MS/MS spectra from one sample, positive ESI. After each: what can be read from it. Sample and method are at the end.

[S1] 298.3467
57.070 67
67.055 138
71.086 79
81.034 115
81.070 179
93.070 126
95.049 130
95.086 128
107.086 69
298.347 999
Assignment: Best ion formula, uncertain: C20H44N+. Retention time: 5.3 min.

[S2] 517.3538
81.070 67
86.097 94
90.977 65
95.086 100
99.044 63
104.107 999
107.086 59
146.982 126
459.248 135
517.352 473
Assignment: By mass alone: 107.086 C8H11+, 104.107 C5H14NO+, 99.044 C5H7O2+, 95.086 C7H11+, 86.097 C5H12N+, 81.070 C6H9+. Retention time: 5.3 min.

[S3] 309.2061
67.055 278 C5H7+
69.070 100 C5H9+
79.054 111 C6H7+
81.070 285 C6H9+
93.070 145 C7H9+
95.086 265 C7H11+
107.086 87 C8H11+
109.101 96 C8H13+
193.123 999 C12H17O2+
194.126 126
Assignment: A weak lead: FA 18:4;O2, C18H28O4, [M+H]+. (p = 0.56). Retention time: 5.3 min.

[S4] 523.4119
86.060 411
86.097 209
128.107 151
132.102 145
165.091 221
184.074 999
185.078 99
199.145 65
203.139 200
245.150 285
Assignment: By mass alone: 132.102 C6H14NO2+, 128.107 C7H14NO+, 86.097 C5H12N+, 86.060 C4H8NO+. Retention time: 5.3 min.

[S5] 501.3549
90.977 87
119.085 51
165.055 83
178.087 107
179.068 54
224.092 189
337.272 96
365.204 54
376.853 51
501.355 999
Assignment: The ion is C29H50NaO5+. Another ion of the same compound would help confirm this. Retention time: 5.3 min.

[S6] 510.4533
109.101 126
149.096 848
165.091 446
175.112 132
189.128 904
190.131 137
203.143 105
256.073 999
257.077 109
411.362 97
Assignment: By mass alone: 165.091 C10H13O2+, 149.096 C10H13O+, 109.101 C8H13+. Retention time: 5.3 min.

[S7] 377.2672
67.055 181 C5H7+
81.070 143 C6H9+
93.070 115 C7H9+
95.086 140 C7H11+
103.039 94 C4H7O3+
121.101 90 C9H13+
133.102 123 C10H13+
147.117 85 C11H15+
217.195 310 C16H25+
377.267 999 C21H38NaO4+ precursor
Assignment: Best ion formula, uncertain: C21H38NaO4+. (p = 0.64). Retention time: 5.3 min.

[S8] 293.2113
81.034 223 C5H5O+
90.977 999
93.070 127 C7H9+
141.091 214 C8H13O2+
147.117 188 C11H15+
149.096 185 C10H13O+
158.964 418
275.201 666 C18H27O2+ (loss of H2O)
276.204 180
293.211 125 C18H29O3+ precursor
Assignment: The ion is C18H29O3+. (p = 1.00). Retention time: 5.3 min.

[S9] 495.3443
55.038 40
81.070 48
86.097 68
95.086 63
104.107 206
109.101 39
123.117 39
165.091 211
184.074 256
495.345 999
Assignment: By mass alone: 123.117 C9H15+, 109.101 C8H13+, 104.107 C5H14NO+, 95.086 C7H11+, 86.097 C5H12N+, 81.070 C6H9+. Retention time: 5.4 min.

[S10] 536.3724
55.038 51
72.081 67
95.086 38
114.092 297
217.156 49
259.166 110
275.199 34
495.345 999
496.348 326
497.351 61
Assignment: By mass alone: 114.092 C6H12NO+, 72.081 C4H10N+. Retention time: 5.4 min.

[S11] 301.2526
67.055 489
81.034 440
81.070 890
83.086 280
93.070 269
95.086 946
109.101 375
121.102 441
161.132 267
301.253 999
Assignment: By mass alone: 161.132 C12H17+, 121.102 C9H13+, 109.101 C8H13+, 95.086 C7H11+, 93.070 C7H9+, 83.086 C6H11+, 81.070 C6H9+, 81.034 C5H5O+, 67.055 C5H7+. Retention time: 5.4 min.

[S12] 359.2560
67.055 86 C5H7+
81.070 140 C6H9+
91.887 88
91.890 95
95.086 177 C7H11+
109.102 70 C8H13+
119.086 75 C9H11+
121.101 94 C9H13+
135.117 109 C10H15+
359.256 999 C21H36NaO3+ precursor
Assignment: Best ion formula, uncertain: C21H36NaO3+. Another ion of the same compound would help confirm this. (p = 0.70). Retention time: 5.4 min.

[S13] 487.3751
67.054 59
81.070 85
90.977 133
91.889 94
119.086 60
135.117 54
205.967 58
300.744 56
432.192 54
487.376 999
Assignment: Best ion formula, uncertain: C26H51N2O6+. Another ion of the same compound would help confirm this. Retention time: 5.4 min.

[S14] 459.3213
67.055 200 C5H7+
69.070 226 C5H9+
81.070 352 C6H9+
95.086 300 C7H11+
109.101 174 C8H13+
119.086 399 C9H11+
121.040 170 C6H5N2O+
139.051 999 C6H7N2O2+
165.091 584 C10H13O2+
459.322 798 C27H43N2O4+ precursor
Assignment: Best ion formula, uncertain: C27H43N2O4+. (p = 0.58). Retention time: 5.4 min.

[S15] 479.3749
69.070 97 C5H9+
81.070 160 C6H9+
95.085 160 C7H11+
104.107 127
109.101 87 C8H13+
137.133 65 C10H17+
149.096 198 C10H13O+
165.091 999 C10H13O2+
166.094 134
205.123 148 C13H17O2+
Assignment: Tentatively Cc1c(C)c2c(c(C)c1O)CCC(C)(CCCC(C)CCCC(C)(O)CCC(O)C(C)(C)O)O2 or a related isomer (C29H50O5, [M+H]+). Class: Prenol lipids. (p = 0.51). Retention time: 5.5 min.
Candidates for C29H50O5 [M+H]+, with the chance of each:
- Cc1c(C)c2c(c(C)c1O)CCC(C)(CCCC(C)CCCC(C)(O)CCC(O)C(C)(C)O)O2 (0.11)
- CCC(O)C(O)CCC(C)(O)CCCC(C)CCCC1(C)CCc2c(C)c(O)c(C)c(C)c2O1 (0.06)
- Cc1c(C)c2c(c(C)c1O)CCC(C)(CCCC(CO)CCCC(CO)CCCC(C)CO)O2 (0.04)
- none of these (0.79)

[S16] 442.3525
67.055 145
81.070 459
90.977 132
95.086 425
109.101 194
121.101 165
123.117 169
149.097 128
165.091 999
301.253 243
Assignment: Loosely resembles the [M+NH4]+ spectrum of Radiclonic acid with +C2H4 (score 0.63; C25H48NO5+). Candidate ion formulas, none certain: C25H48NO5+ 0.85. Assuming C25H48NO5+: fragment formulas: 165.091 C10H13O2+, 149.097 C10H13O+, 123.117 C9H15+, 121.101 C9H13+, 109.101 C8H13+, 95.086 C7H11+, 81.070 C6H9+, 67.055 C5H7+. Retention time: 5.5 min.

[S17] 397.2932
71.086 318 C5H11+
81.070 280 C6H9+
89.060 184
95.086 300 C7H11+
99.080 239 C6H11O+
109.101 216 C8H13+
118.050 173
119.086 151 C9H11+
155.070 198 C8H11O3+
397.293 999 C21H42NaO5+ precursor
Assignment: A weak lead: MG 18:0;O, C21H42O5, [M+Na]+. Another ion of the same compound would help confirm this. (p = 0.63). Retention time: 5.5 min.

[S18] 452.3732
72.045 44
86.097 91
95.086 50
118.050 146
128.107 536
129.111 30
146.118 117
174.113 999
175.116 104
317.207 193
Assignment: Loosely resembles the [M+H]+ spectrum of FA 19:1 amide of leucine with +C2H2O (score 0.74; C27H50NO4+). Candidate ion formulas, none certain: C27H50NO4+ 0.77. Assuming C27H50NO4+: fragment formulas: 174.113 C8H16NO3+, 146.118 C7H16NO2+, 128.107 C7H14NO+, 118.050 C4H8NO3+, 95.086 C7H11+, 86.097 C5H12N+, 72.045 C3H6NO+. Retention time: 5.5 min.

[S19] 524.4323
69.070 86 C5H9+
81.070 146 C6H9+
83.086 77 C6H11+
95.086 182 C7H11+
104.107 158
165.091 999 C10H13O2+
184.074 137 C9H12O4+•
205.123 136 C13H17O2+
425.341 87 C29H45O2+ (loss of C2H13NO3)
426.345 67
Assignment: Ion C31H58NO5+, likely [M+NH4]+ of C31H54O5; structure open. (p = 0.77). Retention time: 5.5 min.

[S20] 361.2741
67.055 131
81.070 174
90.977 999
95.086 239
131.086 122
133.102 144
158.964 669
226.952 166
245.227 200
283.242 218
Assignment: The ion is C23H37O3+. Some main peaks are unassigned, so the spectrum may be mixed. Retention time: 5.5 min.

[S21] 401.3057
57.070 112 C4H9+
81.070 117 C6H9+
95.086 130 C7H11+
109.101 85 C8H13+
121.101 86 C9H13+
128.954 99
149.096 999 C10H13O+
150.100 126
189.128 174 C13H17O+
271.154 88
Assignment: Ion C26H41O3+, likely [M+H]+ of C26H40O3; structure open. (p = 0.81). Retention time: 5.5 min.
Candidates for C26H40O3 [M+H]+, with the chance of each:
- CC(=CCCC1(C)CCc2c(C)cc(C)c(C)c2O1)CCCC(C)CCC(=O)O (in silico) (0.10)
- none of these (0.90)

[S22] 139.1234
56.965 54
70.065 61 C4H8N+ (loss of C4H7N)
74.097 370 C4H12N+ (loss of C4H3N)
97.076 46 C5H9N2+ (loss of C3H6)
98.096 111 C6H12N+ (loss of C2H3N)
109.029 60
111.092 62 C6H11N2+ (loss of C2H4)
113.964 71
116.972 252
139.123 999 C8H15N2+ precursor
Assignment: Best ion formula, uncertain: C8H15N2+. The call may need more than this one scan. (p = 0.77). Retention time: 5.5 min.

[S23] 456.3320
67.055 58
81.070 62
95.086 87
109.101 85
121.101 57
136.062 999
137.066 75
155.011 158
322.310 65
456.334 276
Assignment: Best ion formula, uncertain: C25H46NO6+. Another ion of the same compound would help confirm this. Some main peaks are unassigned, so the spectrum may be mixed. Retention time: 5.5 min.

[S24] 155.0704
58.066 89
67.055 133 C5H7+ (loss of C3H4O3)
72.937 145
95.049 999 C6H7O+ (loss of C2H4O2)
95.086 94
97.065 196 C6H9O+ (loss of C2H2O2)
113.107 220
113.964 300
127.076 215 C7H11O2+ (loss of CO)
155.071 290 C8H11O3+ precursor
Assignment: Ion C8H11O3+, likely [M+H]+ of C8H10O3; structure open. (p = 0.73). Retention time: 5.6 min.

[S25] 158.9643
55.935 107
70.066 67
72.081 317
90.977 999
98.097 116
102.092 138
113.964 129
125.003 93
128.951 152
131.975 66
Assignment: Reads as inorganic or metal-containing ion. A better scan would help confirm this. (p = 0.78). Retention time: 5.6 min.

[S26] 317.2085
67.055 219 C5H7+
81.034 409 C5H5O+
81.070 295 C6H9+
83.086 116 C6H11+
91.054 140 C7H7+
93.070 144 C7H9+
95.086 246 C7H11+
109.101 148 C8H13+
121.101 165 C9H13+
317.209 999 C18H30NaO3+ precursor
Assignment: Ion C18H30NaO3+, likely [M+Na]+ of C18H30O3; structure open. (p = 0.84). Retention time: 5.6 min.

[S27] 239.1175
89.060 91
90.977 249
95.086 109 C7H11+
100.112 103
121.101 94
123.081 169 C8H11O+
133.086 96
146.060 288 C9H8NO+ (loss of C6H7N)
147.068 302 C9H9NO+•
239.118 999 C15H15N2O+ precursor
Assignment: Best ion formula, uncertain: C15H15N2O+. A better scan would help confirm this. (p = 0.72). Retention time: 5.6 min.

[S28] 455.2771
69.070 125 C5H9+
83.086 77 C6H11+
95.086 100 C7H11+
98.984 558 H4O4P+
105.070 82 C8H9+
109.101 119 C8H13+
136.062 804
155.011 999 C3H8O5P+
173.021 117 C3H10O6P+
205.159 80 C14H21O+
Assignment: A weak lead: LPG O-15:1, C21H43O8P, [M+H]+. (p = 0.69). Retention time: 5.6 min.

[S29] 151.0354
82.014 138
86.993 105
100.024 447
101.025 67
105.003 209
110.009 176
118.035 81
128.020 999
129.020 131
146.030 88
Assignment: Reads as magnesium adduct ion (MgC5H7N2O2+). (p = 0.79). Retention time: 5.6 min.

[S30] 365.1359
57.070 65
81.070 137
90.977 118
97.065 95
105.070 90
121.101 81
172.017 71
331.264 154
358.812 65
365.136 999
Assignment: The ion is C20H22NaO5+. Another ion of the same compound would help confirm this. Retention time: 5.6 min.

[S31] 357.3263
81.070 173 C6H9+
90.977 123
95.086 187 C7H11+
109.101 139 C8H13+
121.101 139 C9H13+
135.117 203 C10H15+
149.133 184 C11H17+
177.164 94 C13H21+
220.935 95
357.326 999 C24H41N2+ precursor
Assignment: Best ion formula, uncertain: C24H41N2+. (p = 0.65). Retention time: 5.6 min.
Candidates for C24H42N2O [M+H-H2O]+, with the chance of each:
- CC(CCC(=O)NN)C1CCC2C3CCC4CCCCC4(C)C3CCC12C (0.12)
- CC(CCC(N)=O)C1CCC2C3CCC4CC(N)CCC4(C)C3CCC12C (0.07)
- none of these (0.81)

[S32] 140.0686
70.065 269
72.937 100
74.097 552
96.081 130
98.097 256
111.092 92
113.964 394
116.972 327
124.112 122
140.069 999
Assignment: By mass alone: 70.065 C4H8N+. Retention time: 5.6 min.

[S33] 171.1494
72.045 314 C3H6NO+ (loss of C6H13N)
72.081 117 C4H10N+ (loss of C5H9NO)
88.953 223
89.071 586 C3H9N2O+ (loss of C6H10)
100.112 999 C6H14N+ (loss of C3H5NO)
122.020 156
142.147 160
148.977 182
150.014 252
171.149 719 C9H19N2O+ precursor
Assignment: Ion C9H19N2O+, likely [M+H]+ of C9H18N2O; structure open. (p = 0.82). Retention time: 5.6 min.

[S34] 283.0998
57.070 7 C4H9+
69.070 7 C5H9+
80.948 15
83.086 7 C6H11+
89.060 8
171.092 57 C11H11N2+
247.123 7 C17H15N2+ (loss of HCl)
248.131 8 C17H16N2+•
265.086 8
283.100 999 C17H16ClN2+ precursor
Assignment: Ion C17H16ClN2+, likely [M+H]+ of C17H15ClN2; structure open. (p = 0.79). Retention time: 5.6 min.
